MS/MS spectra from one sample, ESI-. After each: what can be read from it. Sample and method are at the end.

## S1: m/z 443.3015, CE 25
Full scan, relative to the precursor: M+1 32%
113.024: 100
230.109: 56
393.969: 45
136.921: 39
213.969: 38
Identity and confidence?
Best ion formula, uncertain: C24H43O7-. Observed at 1435 s.

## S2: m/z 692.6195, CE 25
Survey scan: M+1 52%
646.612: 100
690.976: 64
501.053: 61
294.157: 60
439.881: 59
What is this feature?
Best ion formula, uncertain: C43H82NO5-. Much of the strong signal is not assigned to this ion. Observed at 1438 s.

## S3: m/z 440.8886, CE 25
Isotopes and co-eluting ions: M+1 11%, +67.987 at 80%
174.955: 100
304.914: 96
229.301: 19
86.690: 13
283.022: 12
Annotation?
Likely inorganic or metal-containing ion. This scan alone may not settle the call. Estimated probability 0.78. Observed at 1439 s.

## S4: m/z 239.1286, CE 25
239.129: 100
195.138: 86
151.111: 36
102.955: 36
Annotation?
Best ion formula, uncertain: C13H19O4-. This scan alone may not settle the call. Estimated probability 0.86. The spectrum may be mixed. Observed at 1435 s.
Peaks: 239.129 C13H19O4- precursor; 195.138 C12H19O2-

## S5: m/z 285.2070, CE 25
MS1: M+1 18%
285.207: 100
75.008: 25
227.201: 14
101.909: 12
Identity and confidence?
Ion C16H29O4-, likely [M-H]- of C16H30O4; structure open. Observed at 1440 s.

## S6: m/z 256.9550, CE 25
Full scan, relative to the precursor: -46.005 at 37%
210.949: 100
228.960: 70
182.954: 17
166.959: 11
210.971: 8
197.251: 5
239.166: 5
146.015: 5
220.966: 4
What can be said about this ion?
Likely inorganic or metal-containing ion. Estimated probability 0.80. Observed at 1438 s.

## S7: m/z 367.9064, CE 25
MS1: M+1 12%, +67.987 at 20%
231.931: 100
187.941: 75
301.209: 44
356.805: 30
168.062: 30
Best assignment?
Likely inorganic or metal-containing ion. Estimated probability 0.65. Observed at 1436 s.

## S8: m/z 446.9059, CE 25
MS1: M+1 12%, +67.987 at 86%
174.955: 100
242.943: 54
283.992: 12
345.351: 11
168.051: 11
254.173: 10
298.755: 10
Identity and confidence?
Likely inorganic or metal-containing ion. Estimated probability 0.65. Observed at 1435 s.

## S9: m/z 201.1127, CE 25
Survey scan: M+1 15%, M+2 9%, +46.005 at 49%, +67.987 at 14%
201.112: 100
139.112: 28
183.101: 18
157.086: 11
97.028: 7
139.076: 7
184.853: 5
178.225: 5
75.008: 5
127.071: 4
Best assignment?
Best ion formula, uncertain: C10H17O4-. Observed at 1439 s.

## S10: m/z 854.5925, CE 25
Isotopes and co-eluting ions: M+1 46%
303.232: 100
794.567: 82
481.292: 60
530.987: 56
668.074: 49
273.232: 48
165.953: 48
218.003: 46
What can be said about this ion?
Likely the lipid PE 40:4 (C45H82NO8P, [M+CH3COO]-). Observed at 1437 s.

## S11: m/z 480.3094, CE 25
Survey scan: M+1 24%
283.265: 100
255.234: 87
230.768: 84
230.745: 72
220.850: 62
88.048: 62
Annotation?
A weak lead: LPE 18:0, C23H48NO7P, [M-H]-. Much of the strong signal is not assigned to this ion. Observed at 1436 s.

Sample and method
Instrument: Thermo Q Exactive Plus Orbitrap
Study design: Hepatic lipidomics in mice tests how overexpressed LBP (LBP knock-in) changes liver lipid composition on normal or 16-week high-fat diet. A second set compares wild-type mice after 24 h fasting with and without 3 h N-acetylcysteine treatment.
Run type: pooled QC
Method: negative mode, reversed phase C18
This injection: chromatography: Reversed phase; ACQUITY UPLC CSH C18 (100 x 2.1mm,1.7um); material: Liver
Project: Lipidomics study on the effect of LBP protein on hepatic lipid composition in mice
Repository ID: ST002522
